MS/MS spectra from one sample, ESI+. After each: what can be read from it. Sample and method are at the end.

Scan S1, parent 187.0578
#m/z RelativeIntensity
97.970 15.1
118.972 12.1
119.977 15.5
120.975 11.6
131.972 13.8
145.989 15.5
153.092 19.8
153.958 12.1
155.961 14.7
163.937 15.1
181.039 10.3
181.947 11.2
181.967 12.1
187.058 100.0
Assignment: Ion formula probably C6H12NaO5+. The call may need more than this one scan. Some main peaks are unassigned, so the spectrum may be mixed. Eluted at 67 s.

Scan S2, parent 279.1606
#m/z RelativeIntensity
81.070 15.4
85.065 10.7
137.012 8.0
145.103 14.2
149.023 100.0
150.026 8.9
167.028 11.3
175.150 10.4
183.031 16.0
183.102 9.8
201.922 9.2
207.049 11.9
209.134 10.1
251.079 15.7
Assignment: C16H23O4+; most likely C16H22O4 as [M+H]+. No structure assigned. Class: Benzene and substituted derivatives. (p = 0.84). Eluted at 157 s.
Peak formulas, by exact mass: m/z 81.070 C6H9+; m/z 85.065 C5H9O+; m/z 149.023 C8H5O3+; m/z 183.102 C10H15O3+ loss of C6H8O
Ranked candidates for C16H22O4 [M+H]+: Dibutyl phthalate, CCCCOC(=O)c1ccccc1C(=O)OCCCC: 22%; not listed: 78%

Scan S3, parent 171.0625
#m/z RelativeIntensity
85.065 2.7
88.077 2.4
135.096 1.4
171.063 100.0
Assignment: Ion formula probably C6H12NaO4+. Eluted at 263 s.

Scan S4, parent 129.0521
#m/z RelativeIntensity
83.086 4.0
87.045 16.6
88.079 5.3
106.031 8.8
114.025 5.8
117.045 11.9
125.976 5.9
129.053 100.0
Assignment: [M+Na]+ of C4H10O3; best candidate, uncertain: Diethylene glycol, OCCOCCO. Eluted at 39 s.

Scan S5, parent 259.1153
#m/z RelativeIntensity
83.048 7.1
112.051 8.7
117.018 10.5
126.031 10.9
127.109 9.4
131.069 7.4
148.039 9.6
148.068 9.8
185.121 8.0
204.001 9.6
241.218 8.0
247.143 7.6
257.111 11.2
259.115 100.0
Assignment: No annotation. Eluted at 53 s.

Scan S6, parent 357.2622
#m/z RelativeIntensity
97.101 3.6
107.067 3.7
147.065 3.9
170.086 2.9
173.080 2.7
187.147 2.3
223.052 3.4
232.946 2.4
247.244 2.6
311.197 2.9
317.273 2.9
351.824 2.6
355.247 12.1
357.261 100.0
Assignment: The ion is C18H38NaO5+. This ion alone may not settle the call. Eluted at 253 s.

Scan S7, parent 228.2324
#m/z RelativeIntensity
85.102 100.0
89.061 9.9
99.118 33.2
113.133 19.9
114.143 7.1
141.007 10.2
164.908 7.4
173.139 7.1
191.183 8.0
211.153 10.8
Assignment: The ion is C14H30NO+. A better scan would help confirm this. (p = 0.94). Eluted at 320 s.
Peak formulas, by exact mass: m/z 85.102 C6H13+; m/z 113.133 C8H17+

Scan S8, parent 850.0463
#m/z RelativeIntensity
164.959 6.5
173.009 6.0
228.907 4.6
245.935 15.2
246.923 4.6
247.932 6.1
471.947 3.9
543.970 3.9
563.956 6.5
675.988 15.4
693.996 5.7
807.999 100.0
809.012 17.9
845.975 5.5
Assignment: Losses from the precursor: C3H6 to 807.999. Eluted at 92 s.

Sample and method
Acquired on: maXis
Run type: blank
Dataset: AMG 500 09202016
